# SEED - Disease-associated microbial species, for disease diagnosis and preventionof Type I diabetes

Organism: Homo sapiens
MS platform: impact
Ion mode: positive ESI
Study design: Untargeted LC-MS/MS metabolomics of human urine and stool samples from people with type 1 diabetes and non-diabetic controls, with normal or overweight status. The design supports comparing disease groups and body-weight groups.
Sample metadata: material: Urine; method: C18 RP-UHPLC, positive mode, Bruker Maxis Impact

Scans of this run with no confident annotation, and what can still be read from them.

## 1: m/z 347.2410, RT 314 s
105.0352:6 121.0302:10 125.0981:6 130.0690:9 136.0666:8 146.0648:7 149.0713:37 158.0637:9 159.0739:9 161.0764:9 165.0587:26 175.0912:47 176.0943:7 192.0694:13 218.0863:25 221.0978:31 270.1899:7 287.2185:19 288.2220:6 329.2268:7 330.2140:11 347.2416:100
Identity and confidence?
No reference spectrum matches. No formula scored well. Losses from the precursor: NH3 to 330.2140, C2H4O2 to 287.2185.

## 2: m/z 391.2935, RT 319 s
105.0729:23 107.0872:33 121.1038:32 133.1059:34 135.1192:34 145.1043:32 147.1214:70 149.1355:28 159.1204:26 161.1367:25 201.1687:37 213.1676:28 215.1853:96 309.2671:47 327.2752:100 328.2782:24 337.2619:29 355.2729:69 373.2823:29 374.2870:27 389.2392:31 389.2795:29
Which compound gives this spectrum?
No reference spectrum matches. No formula scored well. Losses from the precursor: H2O to 373.2823, 2 H2O to 355.2729, 3 H2O to 337.2619, CH2O2 + H2O to 327.2752. By mass alone: 107.0872 C8H11+.

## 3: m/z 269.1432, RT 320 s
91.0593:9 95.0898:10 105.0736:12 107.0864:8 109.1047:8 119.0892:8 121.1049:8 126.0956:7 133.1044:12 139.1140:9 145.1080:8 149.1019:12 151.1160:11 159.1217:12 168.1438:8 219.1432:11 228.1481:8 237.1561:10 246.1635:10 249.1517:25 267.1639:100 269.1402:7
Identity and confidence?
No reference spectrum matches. No formula scored well. By mass alone: 107.0864 C8H11+.

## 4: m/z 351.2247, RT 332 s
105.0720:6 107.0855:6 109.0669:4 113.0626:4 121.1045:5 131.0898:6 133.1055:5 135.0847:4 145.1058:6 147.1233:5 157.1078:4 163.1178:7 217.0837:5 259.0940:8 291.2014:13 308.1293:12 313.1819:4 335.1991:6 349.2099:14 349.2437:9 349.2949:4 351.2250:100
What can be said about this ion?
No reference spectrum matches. No formula scored well. Losses from the precursor: C2H4O2 to 291.2014. By mass alone: 147.1233 C5H15N4O+.

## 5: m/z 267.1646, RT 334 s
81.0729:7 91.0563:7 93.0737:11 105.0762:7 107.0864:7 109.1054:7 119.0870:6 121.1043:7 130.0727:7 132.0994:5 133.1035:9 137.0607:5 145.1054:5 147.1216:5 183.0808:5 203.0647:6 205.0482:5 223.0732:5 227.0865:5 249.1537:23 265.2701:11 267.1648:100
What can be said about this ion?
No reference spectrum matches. No formula scored well. Losses from the precursor: H2O to 249.1537, C6H10O4 to 121.1043. By mass alone: 107.0864 C8H11+.

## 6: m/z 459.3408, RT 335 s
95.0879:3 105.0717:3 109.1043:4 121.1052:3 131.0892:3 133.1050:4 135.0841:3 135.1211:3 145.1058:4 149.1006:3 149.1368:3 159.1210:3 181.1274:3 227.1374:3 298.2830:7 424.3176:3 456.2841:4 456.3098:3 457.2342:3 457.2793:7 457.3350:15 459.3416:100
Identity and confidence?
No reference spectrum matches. No formula scored well.

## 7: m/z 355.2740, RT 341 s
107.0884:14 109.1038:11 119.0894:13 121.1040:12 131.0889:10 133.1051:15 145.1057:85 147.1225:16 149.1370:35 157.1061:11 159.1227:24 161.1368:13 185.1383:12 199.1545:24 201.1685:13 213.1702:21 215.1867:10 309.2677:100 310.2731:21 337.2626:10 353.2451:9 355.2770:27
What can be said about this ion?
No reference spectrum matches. No formula scored well. Losses from the precursor: CH2O2 to 309.2677.

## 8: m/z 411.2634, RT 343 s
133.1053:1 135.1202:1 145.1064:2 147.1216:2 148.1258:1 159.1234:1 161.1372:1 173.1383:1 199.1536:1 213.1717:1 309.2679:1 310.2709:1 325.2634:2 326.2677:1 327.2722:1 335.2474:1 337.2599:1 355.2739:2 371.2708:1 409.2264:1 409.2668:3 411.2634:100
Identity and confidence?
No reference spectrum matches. No formula scored well. Losses from the precursor: C2H2O3 to 337.2599, C3H2O3 to 325.2634.

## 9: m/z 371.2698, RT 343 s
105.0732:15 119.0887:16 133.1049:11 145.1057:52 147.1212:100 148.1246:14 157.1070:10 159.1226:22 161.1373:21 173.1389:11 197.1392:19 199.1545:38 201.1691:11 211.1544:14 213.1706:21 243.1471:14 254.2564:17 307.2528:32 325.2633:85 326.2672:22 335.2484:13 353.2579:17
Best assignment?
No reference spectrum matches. No formula scored well. Losses from the precursor: H2O to 353.2579, 2 H2O to 335.2484, CH2O2 to 325.2633, CH2O2 + H2O to 307.2528.

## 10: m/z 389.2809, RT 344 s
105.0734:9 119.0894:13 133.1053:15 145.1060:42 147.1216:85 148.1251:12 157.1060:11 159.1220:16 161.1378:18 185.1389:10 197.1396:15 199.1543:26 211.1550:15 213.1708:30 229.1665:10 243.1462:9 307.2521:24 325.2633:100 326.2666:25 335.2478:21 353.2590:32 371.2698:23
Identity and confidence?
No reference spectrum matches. No formula scored well. Losses from the precursor: H2O to 371.2698, 2 H2O to 353.2590, 3 H2O to 335.2478, CH2O2 + H2O to 325.2633.

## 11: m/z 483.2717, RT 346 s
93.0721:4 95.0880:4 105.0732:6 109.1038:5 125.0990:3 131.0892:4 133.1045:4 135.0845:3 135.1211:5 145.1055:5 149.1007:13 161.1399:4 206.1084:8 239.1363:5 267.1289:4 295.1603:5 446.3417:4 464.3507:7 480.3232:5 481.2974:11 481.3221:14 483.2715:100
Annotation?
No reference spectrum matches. No formula scored well. By mass alone: 161.1399 C6H17N4O+.

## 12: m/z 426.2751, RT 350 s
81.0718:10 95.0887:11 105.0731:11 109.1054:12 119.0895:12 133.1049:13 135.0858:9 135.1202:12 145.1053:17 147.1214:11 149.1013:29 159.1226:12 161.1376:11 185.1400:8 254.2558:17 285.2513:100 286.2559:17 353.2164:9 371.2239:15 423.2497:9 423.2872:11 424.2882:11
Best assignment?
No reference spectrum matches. No formula scored well.

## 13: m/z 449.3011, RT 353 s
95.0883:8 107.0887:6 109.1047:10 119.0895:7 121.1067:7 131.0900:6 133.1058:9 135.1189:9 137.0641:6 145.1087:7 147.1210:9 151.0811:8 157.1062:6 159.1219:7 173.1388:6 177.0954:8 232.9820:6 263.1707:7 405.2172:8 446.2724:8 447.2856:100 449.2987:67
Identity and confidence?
Tentative composition C25H41N2O5+.

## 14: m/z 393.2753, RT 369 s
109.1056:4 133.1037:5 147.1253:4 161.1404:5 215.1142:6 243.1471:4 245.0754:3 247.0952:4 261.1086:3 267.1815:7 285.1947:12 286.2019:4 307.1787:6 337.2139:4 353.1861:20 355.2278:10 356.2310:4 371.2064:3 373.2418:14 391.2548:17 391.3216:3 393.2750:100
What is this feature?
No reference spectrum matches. No formula scored well. Losses from the precursor: C4H8 to 337.2139. By mass alone: 161.1404 C6H17N4O+, 147.1253 C5H15N4O+.

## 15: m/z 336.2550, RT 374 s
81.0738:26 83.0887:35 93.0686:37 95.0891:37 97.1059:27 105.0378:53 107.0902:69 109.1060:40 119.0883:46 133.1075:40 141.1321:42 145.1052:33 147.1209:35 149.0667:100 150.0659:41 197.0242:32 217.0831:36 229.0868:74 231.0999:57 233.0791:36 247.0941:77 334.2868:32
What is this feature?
Tentative composition C20H34NO3+. Some main peaks are unassigned, so the spectrum may be mixed.

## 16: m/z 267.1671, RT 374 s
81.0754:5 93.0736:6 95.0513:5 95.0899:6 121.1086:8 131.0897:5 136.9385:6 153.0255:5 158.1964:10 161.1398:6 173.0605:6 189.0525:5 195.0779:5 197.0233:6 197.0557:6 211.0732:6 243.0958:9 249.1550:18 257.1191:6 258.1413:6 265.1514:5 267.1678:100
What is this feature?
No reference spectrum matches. No formula scored well. Losses from the precursor: H2O to 249.1550, C6H10O4 to 121.1086. By mass alone: 161.1398 C6H17N4O+.

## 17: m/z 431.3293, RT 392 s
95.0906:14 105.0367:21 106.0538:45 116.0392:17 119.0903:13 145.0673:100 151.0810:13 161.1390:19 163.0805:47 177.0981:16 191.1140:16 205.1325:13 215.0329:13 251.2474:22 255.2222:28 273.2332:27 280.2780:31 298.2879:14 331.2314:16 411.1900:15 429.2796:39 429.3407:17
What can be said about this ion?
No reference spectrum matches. No formula scored well. By mass alone: 161.1390 C6H17N4O+.

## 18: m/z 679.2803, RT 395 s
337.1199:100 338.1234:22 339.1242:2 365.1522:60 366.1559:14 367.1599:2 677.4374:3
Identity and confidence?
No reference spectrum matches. Formula candidates: C30H47O17+ (score 0.30, explains 88%).

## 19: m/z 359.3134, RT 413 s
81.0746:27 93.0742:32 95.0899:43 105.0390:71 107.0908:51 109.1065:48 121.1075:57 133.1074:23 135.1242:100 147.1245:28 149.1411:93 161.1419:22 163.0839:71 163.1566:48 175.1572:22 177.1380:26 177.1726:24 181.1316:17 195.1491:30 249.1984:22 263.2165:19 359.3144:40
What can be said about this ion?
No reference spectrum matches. Formula candidates: C17H39N6O2+ (score 0.32, explains 77%). By mass alone: 163.1566 C6H19N4O+, 149.1411 C5H17N4O+, 147.1245 C5H15N4O+.

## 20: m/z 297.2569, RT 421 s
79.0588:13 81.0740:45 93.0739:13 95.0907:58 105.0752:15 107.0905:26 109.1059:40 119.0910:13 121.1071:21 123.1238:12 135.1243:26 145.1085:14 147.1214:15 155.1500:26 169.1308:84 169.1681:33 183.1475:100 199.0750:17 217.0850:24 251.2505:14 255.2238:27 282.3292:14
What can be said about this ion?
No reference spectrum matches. No formula scored well. Losses from the precursor: CH2O2 to 251.2505.

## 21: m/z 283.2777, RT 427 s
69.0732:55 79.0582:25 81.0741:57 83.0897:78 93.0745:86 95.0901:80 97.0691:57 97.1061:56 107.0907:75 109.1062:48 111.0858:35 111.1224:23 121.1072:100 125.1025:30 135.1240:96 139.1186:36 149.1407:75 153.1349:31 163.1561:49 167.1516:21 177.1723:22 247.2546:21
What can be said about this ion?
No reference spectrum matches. No formula scored well. Losses from the precursor: 2 H2O to 247.2546.

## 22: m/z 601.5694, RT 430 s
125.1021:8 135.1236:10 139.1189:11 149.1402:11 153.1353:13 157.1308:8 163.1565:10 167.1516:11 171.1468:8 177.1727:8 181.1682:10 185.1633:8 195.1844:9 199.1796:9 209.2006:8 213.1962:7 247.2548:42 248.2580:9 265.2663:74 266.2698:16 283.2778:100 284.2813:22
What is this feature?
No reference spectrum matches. No formula scored well. By mass alone: 163.1565 C6H19N4O+, 149.1402 C5H17N4O+.
